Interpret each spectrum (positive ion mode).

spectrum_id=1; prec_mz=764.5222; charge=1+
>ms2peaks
57.0707/123 (C4H9+);
67.0549/188 (C5H7+);
69.0706/63 (C5H9+);
71.0862/158 (C5H11+);
79.0548/154 (C6H7+);
81.0705/167 (C6H9+);
83.0861/68 (C6H11+);
85.1018/103 (C6H13+);
91.0547/225 (C7H7+);
93.0703/128 (C7H9+);
95.0859/195 (C7H11+);
97.1015/38;
105.0702/104 (C8H9+);
107.0858/45 (C8H11+);
109.1015/87 (C8H13+);
117.0701/71 (C9H9+);
119.0856/81 (C9H11+);
123.1167/37;
129.0700/39;
131.0857/103 (C10H11+);
133.1012/43 (C10H13+);
143.0855/34;
145.1012/56 (C11H13+);
184.0731/69 (C5H15NO4P+);
313.2729/47;
623.5031/1000;
624.5065/194;
764.5219/40 (precursor)
Annotation: Ion formula C43H75NO8P+; adduct and structure open. Class: Glycerophospholipids. It comes off at 13.6 min.

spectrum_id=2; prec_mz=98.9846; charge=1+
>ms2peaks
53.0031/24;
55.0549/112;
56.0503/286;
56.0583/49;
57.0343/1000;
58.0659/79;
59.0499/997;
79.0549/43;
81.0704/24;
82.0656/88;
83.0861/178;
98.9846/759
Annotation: Ion formula probably H4O4P+. May be an in-source fragment. Some main peaks are unassigned, so the spectrum may be mixed. It comes off at 14.6 min.

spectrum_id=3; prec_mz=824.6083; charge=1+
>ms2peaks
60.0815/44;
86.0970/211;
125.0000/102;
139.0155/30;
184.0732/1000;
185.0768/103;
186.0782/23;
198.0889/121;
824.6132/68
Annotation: Ion formula probably C47H85NO8P+. What was isolated is the M+2 isotope of that ion. It comes off at 14.7 min.

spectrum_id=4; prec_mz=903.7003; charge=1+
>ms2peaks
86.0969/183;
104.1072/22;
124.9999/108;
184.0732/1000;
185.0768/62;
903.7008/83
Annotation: Tentatively the lipid PC O-46:7 (C54H96NO7P, [M+H]+). What was isolated is the M+1 isotope of that ion. It comes off at 15.7 min.

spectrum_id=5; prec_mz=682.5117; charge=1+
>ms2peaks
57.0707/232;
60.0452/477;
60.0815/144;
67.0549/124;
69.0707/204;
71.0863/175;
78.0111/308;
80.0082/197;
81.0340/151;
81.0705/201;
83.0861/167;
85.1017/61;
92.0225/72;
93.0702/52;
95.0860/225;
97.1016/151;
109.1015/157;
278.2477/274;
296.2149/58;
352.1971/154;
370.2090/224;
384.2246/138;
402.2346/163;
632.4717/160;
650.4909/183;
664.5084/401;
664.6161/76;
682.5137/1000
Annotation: Low-mass fragments fit 109.1015 C8H13+, 97.1016 C7H13+, 95.0860 C7H11+, 93.0702 C7H9+, 85.1017 C6H13+, 83.0861 C6H11+, 81.0705 C6H9+, 81.0340 C5H5O+, 71.0863 C5H11+, 69.0707 C5H9+, 67.0549 C5H7+, 60.0815 C3H10N+. Formula: undetermined. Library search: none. It comes off at 16.0 min.

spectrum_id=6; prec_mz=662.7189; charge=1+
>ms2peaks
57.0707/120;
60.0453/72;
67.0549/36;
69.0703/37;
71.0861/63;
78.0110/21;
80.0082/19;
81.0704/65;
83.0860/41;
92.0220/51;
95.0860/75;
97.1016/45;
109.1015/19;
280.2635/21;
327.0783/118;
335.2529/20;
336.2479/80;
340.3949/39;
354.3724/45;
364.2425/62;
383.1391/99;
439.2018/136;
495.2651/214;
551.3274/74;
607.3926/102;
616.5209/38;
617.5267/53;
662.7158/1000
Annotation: Low-mass fragments fit 109.1015 C8H13+, 97.1016 C7H13+, 95.0860 C7H11+, 83.0860 C6H11+, 81.0704 C6H9+, 71.0861 C5H11+, 69.0703 C5H9+, 67.0549 C5H7+. Formula: undetermined. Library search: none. It comes off at 16.2 min.

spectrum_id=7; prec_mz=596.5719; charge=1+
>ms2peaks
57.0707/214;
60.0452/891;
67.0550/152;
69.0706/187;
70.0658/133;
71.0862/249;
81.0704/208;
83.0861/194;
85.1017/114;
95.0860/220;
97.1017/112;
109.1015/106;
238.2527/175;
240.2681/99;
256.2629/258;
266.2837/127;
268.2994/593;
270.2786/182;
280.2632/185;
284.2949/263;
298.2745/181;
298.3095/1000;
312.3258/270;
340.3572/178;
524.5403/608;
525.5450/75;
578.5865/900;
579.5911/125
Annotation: Low-mass fragments fit 109.1015 C8H13+, 97.1017 C7H13+, 95.0860 C7H11+, 85.1017 C6H13+, 83.0861 C6H11+, 81.0704 C6H9+, 71.0862 C5H11+, 70.0658 C4H8N+, 69.0706 C5H9+, 67.0550 C5H7+. Formula: undetermined. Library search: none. It comes off at 16.3 min.

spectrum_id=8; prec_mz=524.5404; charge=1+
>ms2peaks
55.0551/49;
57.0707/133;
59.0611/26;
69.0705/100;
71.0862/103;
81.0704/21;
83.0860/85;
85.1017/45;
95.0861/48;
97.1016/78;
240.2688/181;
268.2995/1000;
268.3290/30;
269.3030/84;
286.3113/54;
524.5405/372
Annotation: Ion C34H70NO2+, likely [M+H]+ of C34H69NO2; structure open. It comes off at 16.3 min.

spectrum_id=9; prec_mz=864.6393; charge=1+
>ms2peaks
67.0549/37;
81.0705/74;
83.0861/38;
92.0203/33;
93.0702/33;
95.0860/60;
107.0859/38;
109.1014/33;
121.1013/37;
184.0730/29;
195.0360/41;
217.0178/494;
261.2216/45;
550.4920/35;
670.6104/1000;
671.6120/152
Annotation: Low-mass fragments fit 95.0860 C7H11+, 81.0705 C6H9+. Formula: undetermined. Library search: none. It comes off at 16.7 min.

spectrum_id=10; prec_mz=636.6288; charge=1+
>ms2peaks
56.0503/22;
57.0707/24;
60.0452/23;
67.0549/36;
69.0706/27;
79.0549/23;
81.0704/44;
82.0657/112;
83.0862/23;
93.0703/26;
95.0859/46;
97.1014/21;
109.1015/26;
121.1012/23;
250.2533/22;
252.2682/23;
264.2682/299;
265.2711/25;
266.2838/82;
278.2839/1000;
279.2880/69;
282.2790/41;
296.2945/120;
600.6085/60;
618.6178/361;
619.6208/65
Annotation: Ion formula C41H82NO3+; adduct and structure open. It comes off at 16.8 min.

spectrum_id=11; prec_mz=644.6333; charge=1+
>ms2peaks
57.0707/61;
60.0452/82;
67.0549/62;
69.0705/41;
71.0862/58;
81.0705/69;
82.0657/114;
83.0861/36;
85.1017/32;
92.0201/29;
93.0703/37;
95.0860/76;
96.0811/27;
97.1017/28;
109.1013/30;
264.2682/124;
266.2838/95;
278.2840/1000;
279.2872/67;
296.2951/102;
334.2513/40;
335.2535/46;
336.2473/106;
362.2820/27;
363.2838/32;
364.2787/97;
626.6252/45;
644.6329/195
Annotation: Ion formula C43H82NO2+; adduct and structure open. It comes off at 16.8 min.

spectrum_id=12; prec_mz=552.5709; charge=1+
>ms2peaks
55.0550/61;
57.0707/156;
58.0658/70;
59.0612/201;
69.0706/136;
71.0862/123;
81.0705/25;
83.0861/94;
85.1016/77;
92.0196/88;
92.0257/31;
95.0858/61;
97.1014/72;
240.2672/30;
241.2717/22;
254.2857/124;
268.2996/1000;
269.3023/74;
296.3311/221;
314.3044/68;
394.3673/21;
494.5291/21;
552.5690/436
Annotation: Ion formula probably C36H74NO2+. It comes off at 16.8 min.

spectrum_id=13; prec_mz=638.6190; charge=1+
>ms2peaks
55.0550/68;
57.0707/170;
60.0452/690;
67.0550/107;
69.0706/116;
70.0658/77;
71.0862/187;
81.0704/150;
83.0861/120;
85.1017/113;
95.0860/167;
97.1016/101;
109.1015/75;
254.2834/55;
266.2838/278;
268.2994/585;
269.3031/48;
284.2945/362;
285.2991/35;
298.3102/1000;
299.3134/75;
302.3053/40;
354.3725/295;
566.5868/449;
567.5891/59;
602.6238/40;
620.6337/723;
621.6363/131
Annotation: Low-mass fragments fit 109.1015 C8H13+, 97.1016 C7H13+, 95.0860 C7H11+, 85.1017 C6H13+, 83.0861 C6H11+, 81.0704 C6H9+, 71.0862 C5H11+, 70.0658 C4H8N+, 69.0706 C5H9+, 67.0550 C5H7+. Formula: undetermined. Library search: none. It comes off at 17.0 min.

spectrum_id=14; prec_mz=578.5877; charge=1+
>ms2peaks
57.0707/150 (C4H9+);
60.0452/803 (C2H6NO+);
69.0706/20;
71.0862/163 (C5H11+);
85.1017/106 (C6H13+);
268.2995/58;
298.3103/1000;
299.3134/78
Annotation: Ion formula probably C38H76NO2+. The call may need more than this one scan. It comes off at 17.0 min.

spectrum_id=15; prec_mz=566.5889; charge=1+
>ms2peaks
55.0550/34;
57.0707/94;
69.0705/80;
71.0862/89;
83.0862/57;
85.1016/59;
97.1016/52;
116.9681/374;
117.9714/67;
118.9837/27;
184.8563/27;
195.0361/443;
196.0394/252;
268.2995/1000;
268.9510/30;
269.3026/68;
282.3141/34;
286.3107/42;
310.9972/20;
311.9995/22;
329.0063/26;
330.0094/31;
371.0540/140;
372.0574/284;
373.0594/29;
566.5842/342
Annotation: Low-mass fragments fit 97.1016 C7H13+, 85.1016 C6H13+, 83.0862 C6H11+, 71.0862 C5H11+, 69.0705 C5H9+. Formula: undetermined. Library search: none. It comes off at 17.0 min.

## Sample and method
Sample origin: Homo sapiens
MS platform: Q-Exactive MS
Study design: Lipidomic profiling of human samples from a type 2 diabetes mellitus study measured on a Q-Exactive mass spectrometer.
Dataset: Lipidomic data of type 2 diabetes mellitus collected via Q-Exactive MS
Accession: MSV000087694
